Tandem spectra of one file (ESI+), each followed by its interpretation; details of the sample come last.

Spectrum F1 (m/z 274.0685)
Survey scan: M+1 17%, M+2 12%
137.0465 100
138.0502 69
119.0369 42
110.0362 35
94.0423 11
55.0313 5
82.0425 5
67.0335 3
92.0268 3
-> Formula candidates: C12H11F3NO3+, score 0.23. Eluted at 159 s.

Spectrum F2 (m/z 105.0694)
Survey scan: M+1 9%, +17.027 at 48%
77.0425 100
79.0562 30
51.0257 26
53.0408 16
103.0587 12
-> Ion formula C8H9+; adduct and structure open. Another ion of the same compound would help confirm this. Some main peaks are unassigned, so the spectrum may be mixed. Eluted at 159 s.

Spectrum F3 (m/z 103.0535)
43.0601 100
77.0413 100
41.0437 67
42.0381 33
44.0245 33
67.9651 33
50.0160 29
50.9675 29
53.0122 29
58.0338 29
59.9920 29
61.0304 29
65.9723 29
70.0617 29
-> Ion formula C8H7+; adduct and structure open. Possibly formed in the source. Some main peaks are unassigned, so the spectrum may be mixed. The spectrum may be mixed. Eluted at 159 s.

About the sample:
Organism: Haliotis discus hannai
Instrument: ABI Sciex 5600 TripleTOF
Sample: treatment: 31 °C acute heat for 3 hours; acclimation: 30 °C for 62 days; material: hepatopancreas; method: positive ion mode, HILIC; chromatography: HILIC; Acquity UPLC BEH Amide (100 x 2.1mm, 1.7µm); heat exposure: group H exposure to 31°C for 3hours
Study: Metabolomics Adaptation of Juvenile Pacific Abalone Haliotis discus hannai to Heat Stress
